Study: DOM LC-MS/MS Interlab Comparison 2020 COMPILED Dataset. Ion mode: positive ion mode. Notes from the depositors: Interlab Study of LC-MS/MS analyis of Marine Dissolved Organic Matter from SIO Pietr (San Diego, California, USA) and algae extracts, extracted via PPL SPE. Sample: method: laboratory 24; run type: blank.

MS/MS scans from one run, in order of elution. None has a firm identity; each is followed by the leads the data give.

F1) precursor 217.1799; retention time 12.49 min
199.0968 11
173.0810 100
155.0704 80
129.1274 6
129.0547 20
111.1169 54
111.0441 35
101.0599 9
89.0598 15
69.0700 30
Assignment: Likely formula C12H24O3 ([M+H]+, ion C12H25O3+).

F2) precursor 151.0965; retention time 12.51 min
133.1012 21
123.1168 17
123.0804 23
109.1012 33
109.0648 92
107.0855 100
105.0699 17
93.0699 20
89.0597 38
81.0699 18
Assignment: Likely formula C6H14O4 ([M+H]+, ion C6H15O4+). Much of the strong signal is not assigned to this ion.

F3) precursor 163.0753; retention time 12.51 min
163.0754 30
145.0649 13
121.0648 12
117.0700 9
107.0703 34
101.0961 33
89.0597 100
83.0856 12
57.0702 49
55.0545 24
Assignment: Ion formula C10H11O2+; adduct and structure open.

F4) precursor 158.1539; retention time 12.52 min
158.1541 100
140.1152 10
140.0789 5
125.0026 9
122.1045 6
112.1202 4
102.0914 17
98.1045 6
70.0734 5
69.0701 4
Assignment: Likely formula C9H19NO ([M+H]+, ion C9H20NO+).

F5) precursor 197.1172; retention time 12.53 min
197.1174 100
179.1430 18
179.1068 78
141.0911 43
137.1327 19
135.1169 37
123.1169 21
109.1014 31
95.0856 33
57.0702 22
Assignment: Likely formula C11H16O3 ([M+H]+, ion C11H17O3+). (p = 0.89).
Possible structures for C11H16O3 [M+H]+ (probability): Loliolide, CC1(C)CC(O)CC2(C)OC(=O)C=C12: 45%; CCCCC(=O)OC=CC=C(C)C=O (in silico): 3%; not listed: 52%
Fragment ions: 57.0702 C4H9+ (C7H8O3 lost); 95.0856 C7H11+ (C4H6O3 lost); 109.1014 C8H13+ (C3H4O3 lost); 123.1169 C9H15+ (C2H2O3 lost); 135.1169 C10H15+ (CH2O3 lost); 141.0911 C8H13O2+ (C3H4O lost); 179.1068 C11H15O2+ (H2O lost); 197.1174 C11H17O3+ precursor

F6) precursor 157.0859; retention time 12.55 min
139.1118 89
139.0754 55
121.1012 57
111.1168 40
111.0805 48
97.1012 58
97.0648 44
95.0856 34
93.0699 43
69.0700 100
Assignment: Likely formula C8H12O3 ([M+H]+, ion C8H13O3+). (p = 0.76).
Fragment ions: 69.0700 C5H9+ (C3H4O3 lost); 93.0699 C7H9+ (CH2O2 + H2O lost); 95.0856 C7H11+ (CH2O3 lost); 97.0648 C6H9O+ (C2H4O2 lost); 111.0805 C7H11O+ (CH2O2 lost); 139.0754 C8H11O2+ (H2O lost)

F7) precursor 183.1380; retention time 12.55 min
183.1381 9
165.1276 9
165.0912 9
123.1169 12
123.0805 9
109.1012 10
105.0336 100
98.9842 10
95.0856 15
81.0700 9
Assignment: Likely formula C11H18O2 ([M+H]+, ion C11H19O2+). Much of the strong signal is not assigned to this ion.

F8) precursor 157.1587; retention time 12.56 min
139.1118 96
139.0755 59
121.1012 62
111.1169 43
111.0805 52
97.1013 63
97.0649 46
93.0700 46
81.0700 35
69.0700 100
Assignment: Likely formula C10H20O ([M+H]+, ion C10H21O+).
